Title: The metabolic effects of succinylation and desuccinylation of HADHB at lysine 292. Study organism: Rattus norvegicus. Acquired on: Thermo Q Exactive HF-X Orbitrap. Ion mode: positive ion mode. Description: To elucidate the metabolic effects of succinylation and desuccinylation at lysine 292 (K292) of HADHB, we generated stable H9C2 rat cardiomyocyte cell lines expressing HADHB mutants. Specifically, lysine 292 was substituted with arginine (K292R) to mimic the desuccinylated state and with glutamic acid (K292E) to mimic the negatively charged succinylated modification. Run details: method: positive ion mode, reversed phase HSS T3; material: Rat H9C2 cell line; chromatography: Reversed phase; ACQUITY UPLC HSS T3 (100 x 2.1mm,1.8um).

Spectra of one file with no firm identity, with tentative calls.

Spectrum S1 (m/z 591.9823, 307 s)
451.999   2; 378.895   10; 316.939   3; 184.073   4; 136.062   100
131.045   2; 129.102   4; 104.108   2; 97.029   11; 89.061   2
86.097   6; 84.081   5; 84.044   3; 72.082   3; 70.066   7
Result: Low-mass fragments fit 136.062 C5H6N5+, 97.029 C5H5O2+, 86.097 C5H12N+, 84.081 C5H10N+, 70.066 C4H8N+. Possible markers: 136.062 (protonated adenine). Formula: undetermined. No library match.

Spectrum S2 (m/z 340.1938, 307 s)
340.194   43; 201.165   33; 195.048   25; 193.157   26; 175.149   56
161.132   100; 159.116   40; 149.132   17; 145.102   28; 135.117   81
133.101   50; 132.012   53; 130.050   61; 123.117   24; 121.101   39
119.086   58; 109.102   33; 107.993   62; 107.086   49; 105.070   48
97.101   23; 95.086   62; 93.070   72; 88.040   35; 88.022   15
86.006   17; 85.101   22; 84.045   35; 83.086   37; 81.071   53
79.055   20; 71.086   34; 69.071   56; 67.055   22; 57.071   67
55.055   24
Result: C18H30NO3S+; most likely C18H29NO3S as [M+H]+. No structure assigned. Estimated probability 0.78.
Annotated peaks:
- m/z 340.194 C18H30NO3S+ (precursor)
- m/z 201.165 C15H21+
- m/z 195.048 C10H11O2S+
- m/z 175.149 C13H19+
- m/z 161.132 C12H17+
- m/z 145.102 C11H13+
- m/z 135.117 C10H15+
- m/z 133.101 C10H13+
- m/z 132.012 C4H6NO2S+
- m/z 130.050 C5H8NO3+
- m/z 123.117 C9H15+
- m/z 121.101 C9H13+
- m/z 119.086 C9H11+
- m/z 109.102 C8H13+
- m/z 107.086 C8H11+
- m/z 105.070 C8H9+
- m/z 97.101 C7H13+
- m/z 95.086 C7H11+
- m/z 93.070 C7H9+
- m/z 88.040 C3H6NO2+
- m/z 88.022 C3H6NS+
- m/z 86.006 C3H4NS+
- m/z 85.101 C6H13+
- m/z 84.045 C4H6NO+
- m/z 83.086 C6H11+
- m/z 81.071 C6H9+
- m/z 79.055 C6H7+
- m/z 71.086 C5H11+
- m/z 69.071 C5H9+
- m/z 67.055 C5H7+
- m/z 57.071 C4H9+
- m/z 55.055 C4H7+

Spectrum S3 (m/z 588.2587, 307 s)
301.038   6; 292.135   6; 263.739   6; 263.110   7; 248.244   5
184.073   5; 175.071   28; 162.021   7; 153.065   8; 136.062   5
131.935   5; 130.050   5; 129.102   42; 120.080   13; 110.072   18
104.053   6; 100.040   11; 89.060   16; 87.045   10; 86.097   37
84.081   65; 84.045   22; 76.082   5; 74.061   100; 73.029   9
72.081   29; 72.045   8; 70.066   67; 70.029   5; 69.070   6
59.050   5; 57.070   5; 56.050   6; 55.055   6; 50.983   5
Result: Low-mass fragments fit 136.062 C5H6N5+, 130.050 C5H8NO3+, 110.072 C5H8N3+, 100.040 C4H6NO2+, 89.060 C4H9O2+, 87.045 C4H7O2+, 86.097 C5H12N+, 84.081 C5H10N+, 84.045 C4H6NO+, 74.061 C3H8NO+, 73.029 C3H5O2+, 72.081 C4H10N+, 72.045 C3H6NO+, 70.066 C4H8N+, 69.070 C5H9+, 57.070 C4H9+, 56.050 C3H6N+, 55.055 C4H7+. Possible markers: 110.072 (histidine immonium), 89.060 (polyethylene glycol unit), 84.081 (lysine or pipecolate immonium). Formula: undetermined. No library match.

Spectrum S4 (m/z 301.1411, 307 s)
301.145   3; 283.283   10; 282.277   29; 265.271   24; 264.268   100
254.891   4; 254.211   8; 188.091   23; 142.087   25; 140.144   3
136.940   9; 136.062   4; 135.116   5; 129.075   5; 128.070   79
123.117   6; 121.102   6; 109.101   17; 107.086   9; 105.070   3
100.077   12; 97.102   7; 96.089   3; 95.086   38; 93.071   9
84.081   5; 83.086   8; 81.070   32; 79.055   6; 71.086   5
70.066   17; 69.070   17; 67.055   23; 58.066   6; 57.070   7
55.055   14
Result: Low-mass fragments fit 142.087 C7H12NO2+, 123.117 C9H15+, 121.102 C9H13+, 109.101 C8H13+, 107.086 C8H11+, 97.102 C7H13+, 95.086 C7H11+, 84.081 C5H10N+, 83.086 C6H11+, 81.070 C6H9+, 79.055 C6H7+, 71.086 C5H11+, 70.066 C4H8N+, 69.070 C5H9+, 67.055 C5H7+, 58.066 C3H8N+, 57.070 C4H9+, 55.055 C4H7+. Possible markers: 70.066 (proline immonium). Formula: undetermined. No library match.

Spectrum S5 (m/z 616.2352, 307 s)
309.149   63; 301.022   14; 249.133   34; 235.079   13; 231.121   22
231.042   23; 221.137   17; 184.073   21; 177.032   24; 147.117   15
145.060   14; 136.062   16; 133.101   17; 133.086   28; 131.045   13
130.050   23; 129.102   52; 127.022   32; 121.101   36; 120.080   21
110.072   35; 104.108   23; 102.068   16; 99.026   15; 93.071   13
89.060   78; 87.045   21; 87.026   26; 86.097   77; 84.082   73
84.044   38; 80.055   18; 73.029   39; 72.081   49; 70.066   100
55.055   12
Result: Low-mass fragments fit 147.117 C11H15+, 136.062 C5H6N5+, 133.086 C6H13O3+, 130.050 C5H8NO3+, 110.072 C5H8N3+, 104.108 C5H14NO+, 89.060 C4H9O2+, 87.045 C4H7O2+, 86.097 C5H12N+, 84.082 C5H10N+, 84.044 C4H6NO+, 73.029 C3H5O2+, 72.081 C4H10N+, 70.066 C4H8N+, 55.055 C4H7+. Possible markers: 136.062 (protonated adenine), 133.086 (polyethylene glycol unit), 110.072 (histidine immonium). Formula: undetermined. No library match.

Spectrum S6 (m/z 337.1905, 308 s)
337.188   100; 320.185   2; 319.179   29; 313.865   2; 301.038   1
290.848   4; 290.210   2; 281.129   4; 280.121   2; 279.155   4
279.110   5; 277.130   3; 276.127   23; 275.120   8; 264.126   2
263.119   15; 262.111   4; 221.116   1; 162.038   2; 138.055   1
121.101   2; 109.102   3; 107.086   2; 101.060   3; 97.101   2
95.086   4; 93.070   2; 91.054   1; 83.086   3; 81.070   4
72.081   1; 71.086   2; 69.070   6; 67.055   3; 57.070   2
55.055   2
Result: Precursor loses C4H8 to 281.129. Low-mass fragments fit 109.102 C8H13+, 107.086 C8H11+, 97.101 C7H13+, 95.086 C7H11+, 93.070 C7H9+, 83.086 C6H11+, 81.070 C6H9+, 72.081 C4H10N+, 71.086 C5H11+, 69.070 C5H9+, 67.055 C5H7+, 57.070 C4H9+, 55.055 C4H7+. Formula: undetermined. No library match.

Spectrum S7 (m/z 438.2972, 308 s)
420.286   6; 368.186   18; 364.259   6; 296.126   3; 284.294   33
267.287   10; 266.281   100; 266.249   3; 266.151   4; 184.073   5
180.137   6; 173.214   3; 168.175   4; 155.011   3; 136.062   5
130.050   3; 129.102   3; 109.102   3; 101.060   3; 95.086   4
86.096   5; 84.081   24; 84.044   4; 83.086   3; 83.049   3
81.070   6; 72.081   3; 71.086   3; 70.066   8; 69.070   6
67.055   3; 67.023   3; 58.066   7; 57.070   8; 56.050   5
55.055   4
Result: Best ion formula, uncertain: C21H45NO6P+. A better scan would help confirm this.

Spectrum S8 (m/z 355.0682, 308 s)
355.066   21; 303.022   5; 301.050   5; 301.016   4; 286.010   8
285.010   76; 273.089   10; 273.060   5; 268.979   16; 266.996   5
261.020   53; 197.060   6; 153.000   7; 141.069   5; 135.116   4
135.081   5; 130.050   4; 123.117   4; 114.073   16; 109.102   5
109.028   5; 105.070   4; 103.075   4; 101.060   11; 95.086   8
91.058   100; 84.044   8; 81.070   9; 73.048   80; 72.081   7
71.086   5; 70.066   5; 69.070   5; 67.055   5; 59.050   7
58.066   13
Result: Likely siloxane background ion. Estimated probability 0.95.

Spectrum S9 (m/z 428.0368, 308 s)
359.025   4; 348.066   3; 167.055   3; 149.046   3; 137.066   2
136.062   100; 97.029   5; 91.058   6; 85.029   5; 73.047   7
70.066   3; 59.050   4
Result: [M+H]+ of C10H15N5O10P2; probably Adenosine 5'-diphosphate, Nc1ncnc2c1ncn2C1OC(COP(=O)(O)OP(=O)(O)O)C(O)C1O or a near isomer. Class: Purine nucleotides. Estimated probability 0.72.
Chance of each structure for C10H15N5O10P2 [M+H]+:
- 35% Adenosine 5'-diphosphate, Nc1ncnc2c1ncn2C1OC(COP(=O)(O)OP(=O)(O)O)C(O)C1O
- 6% Adenosine 3',5'-diphosphate, Nc1ncnc2c1ncn2C1OC(COP(=O)(O)O)C(OP(=O)(O)O)C1O
- 59% not listed
Annotated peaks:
- m/z 136.062 C5H6N5+
- m/z 97.029 C5H5O2+
- m/z 85.029 C4H5O2+

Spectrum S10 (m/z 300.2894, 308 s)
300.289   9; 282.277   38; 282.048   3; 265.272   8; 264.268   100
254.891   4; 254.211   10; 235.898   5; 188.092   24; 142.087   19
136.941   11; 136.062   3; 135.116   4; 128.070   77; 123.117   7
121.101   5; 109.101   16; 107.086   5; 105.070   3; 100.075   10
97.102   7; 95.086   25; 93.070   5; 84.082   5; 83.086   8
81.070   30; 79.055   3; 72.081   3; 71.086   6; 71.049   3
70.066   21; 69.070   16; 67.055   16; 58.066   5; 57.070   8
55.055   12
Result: Composition C18H38NO2+; not identified further.

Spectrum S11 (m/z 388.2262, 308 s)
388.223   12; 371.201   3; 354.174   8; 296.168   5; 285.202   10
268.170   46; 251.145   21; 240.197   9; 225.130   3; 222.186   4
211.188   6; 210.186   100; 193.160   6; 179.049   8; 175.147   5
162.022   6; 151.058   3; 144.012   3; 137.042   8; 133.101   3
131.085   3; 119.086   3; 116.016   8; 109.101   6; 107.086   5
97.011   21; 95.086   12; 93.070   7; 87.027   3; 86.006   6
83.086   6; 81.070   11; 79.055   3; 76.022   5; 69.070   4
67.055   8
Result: Formula candidates: C18H34N3O4S+ (78% of fragment height). Top candidate: [M+H]+ of C18H33N3O4S. If C18H34N3O4S+: assigned ions: 296.168 C16H26NO2S+, 285.202 C15H29N2OS+, 268.170 C10H26N3O3S+, 240.197 C14H26NO2+, 222.186 C14H24NO+, 210.186 C13H24NO+, 193.160 C13H21O+, 162.022 C5H8NO3S+, 137.042 C8H9S+, 116.016 C4H6NOS+, 109.101 C8H13+, 107.086 C8H11+, 97.011 C5H5S+, 95.086 C7H11+, 93.070 C7H9+, 86.006 C3H4NS+, 83.086 C6H11+, 81.070 C6H9+, 76.022 C2H6NS+, 67.055 C5H7+. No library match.

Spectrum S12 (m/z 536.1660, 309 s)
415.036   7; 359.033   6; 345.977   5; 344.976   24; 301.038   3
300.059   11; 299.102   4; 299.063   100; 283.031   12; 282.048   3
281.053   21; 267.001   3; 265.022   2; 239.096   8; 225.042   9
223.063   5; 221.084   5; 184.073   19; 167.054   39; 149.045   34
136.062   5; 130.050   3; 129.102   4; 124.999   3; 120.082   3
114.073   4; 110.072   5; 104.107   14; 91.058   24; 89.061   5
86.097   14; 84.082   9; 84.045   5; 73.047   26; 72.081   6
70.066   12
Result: Low-mass fragments fit 149.045 C5H9O5+, 110.072 C5H8N3+, 104.107 C5H14NO+, 86.097 C5H12N+, 84.082 C5H10N+, 72.081 C4H10N+, 70.066 C4H8N+. Formula: undetermined. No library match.

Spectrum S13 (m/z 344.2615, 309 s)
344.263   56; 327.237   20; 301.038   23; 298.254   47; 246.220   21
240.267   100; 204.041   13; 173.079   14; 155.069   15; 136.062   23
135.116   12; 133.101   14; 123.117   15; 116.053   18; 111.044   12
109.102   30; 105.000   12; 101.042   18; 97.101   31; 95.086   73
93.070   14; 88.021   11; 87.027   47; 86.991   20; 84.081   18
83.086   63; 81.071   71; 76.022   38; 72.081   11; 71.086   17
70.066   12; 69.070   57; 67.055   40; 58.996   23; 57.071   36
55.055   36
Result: C19H38NO2S+; most likely C19H37NO2S as [M+H]+. No structure assigned. Class: Carboxylic acids and derivatives. Estimated probability 0.94.
Chance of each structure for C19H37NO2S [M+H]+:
- 21% CCCCCCCCCCCCCCCC1NC(C(=O)O)CS1 (in silico)
- 79% not listed
Annotated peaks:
- m/z 344.263 C19H38NO2S+ (precursor)
- m/z 327.237 C19H35O2S+
- m/z 135.116 C10H15+
- m/z 133.101 C10H13+
- m/z 123.117 C9H15+
- m/z 116.053 C5H10NS+
- m/z 111.044 C6H7O2+
- m/z 109.102 C8H13+
- m/z 105.000 C3H5O2S+
- m/z 101.042 C5H9S+
- m/z 97.101 C7H13+
- m/z 95.086 C7H11+
- m/z 93.070 C7H9+
- m/z 88.021 C3H6NS+
- m/z 87.027 C4H7S+
- m/z 86.991 C3H3OS+
- m/z 84.081 C5H10N+
- m/z 83.086 C6H11+
- m/z 81.071 C6H9+
- m/z 76.022 C2H6NS+
- m/z 72.081 C4H10N+
- m/z 71.086 C5H11+
- m/z 70.066 C4H8N+
- m/z 69.070 C5H9+
- m/z 67.055 C5H7+
- m/z 58.996 C2H3S+
- m/z 57.071 C4H9+
- m/z 55.055 C4H7+

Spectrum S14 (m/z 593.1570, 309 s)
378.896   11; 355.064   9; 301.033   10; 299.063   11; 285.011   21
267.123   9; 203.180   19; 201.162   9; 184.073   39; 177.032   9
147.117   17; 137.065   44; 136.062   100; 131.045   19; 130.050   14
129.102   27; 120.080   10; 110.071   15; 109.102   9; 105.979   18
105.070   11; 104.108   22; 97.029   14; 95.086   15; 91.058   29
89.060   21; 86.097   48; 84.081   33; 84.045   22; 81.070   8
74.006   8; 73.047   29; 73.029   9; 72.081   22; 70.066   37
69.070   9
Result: Low-mass fragments fit 147.117 C11H15+, 136.062 C5H6N5+, 130.050 C5H8NO3+, 109.102 C8H13+, 105.070 C8H9+, 104.108 C5H14NO+, 97.029 C5H5O2+, 95.086 C7H11+, 89.060 C4H9O2+, 86.097 C5H12N+, 84.081 C5H10N+, 84.045 C4H6NO+, 81.070 C6H9+, 73.029 C3H5O2+, 72.081 C4H10N+, 70.066 C4H8N+, 69.070 C5H9+. Possible markers: 136.062 (protonated adenine), 104.108 (choline), 89.060 (polyethylene glycol unit). Formula: undetermined. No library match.

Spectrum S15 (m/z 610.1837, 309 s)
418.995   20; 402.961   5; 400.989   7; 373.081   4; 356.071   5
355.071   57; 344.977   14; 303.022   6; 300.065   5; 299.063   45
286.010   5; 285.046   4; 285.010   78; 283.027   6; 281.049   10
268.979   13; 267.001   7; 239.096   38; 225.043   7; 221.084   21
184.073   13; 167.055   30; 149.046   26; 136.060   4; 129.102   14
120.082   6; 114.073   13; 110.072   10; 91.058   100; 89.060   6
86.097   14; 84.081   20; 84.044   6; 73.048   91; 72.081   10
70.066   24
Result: Low-mass fragments fit 120.082 C8H10N+, 89.060 C4H9O2+, 86.097 C5H12N+, 84.081 C5H10N+, 84.044 C4H6NO+, 72.081 C4H10N+, 70.066 C4H8N+. Possible markers: 84.081 (lysine or pipecolate immonium), 70.066 (proline immonium). Formula: undetermined. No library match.

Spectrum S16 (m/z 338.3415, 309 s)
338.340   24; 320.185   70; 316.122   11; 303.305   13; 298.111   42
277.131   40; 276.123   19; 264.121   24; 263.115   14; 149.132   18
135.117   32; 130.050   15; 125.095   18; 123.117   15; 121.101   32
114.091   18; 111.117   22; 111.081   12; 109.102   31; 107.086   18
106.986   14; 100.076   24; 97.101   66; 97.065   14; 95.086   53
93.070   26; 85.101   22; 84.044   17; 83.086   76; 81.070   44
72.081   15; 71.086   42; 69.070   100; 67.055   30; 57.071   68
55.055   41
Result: Tentatively the lipid FA 22:1 amide (C22H43NO, [M+H]+). Estimated probability 0.55.
Annotated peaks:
- m/z 338.340 C22H44NO+ (precursor)
- m/z 303.305 C22H39+
- m/z 135.117 C10H15+
- m/z 123.117 C9H15+
- m/z 114.091 C6H12NO+
- m/z 111.117 C8H15+
- m/z 111.081 C7H11O+
- m/z 109.102 C8H13+
- m/z 107.086 C8H11+
- m/z 100.076 C5H10NO+
- m/z 97.101 C7H13+
- m/z 97.065 C6H9O+
- m/z 95.086 C7H11+
- m/z 93.070 C7H9+
- m/z 85.101 C6H13+
- m/z 84.044 C4H6NO+
- m/z 83.086 C6H11+
- m/z 81.070 C6H9+
- m/z 72.081 C4H10N+
- m/z 71.086 C5H11+
- m/z 69.070 C5H9+
- m/z 67.055 C5H7+
- m/z 57.071 C4H9+
- m/z 55.055 C4H7+
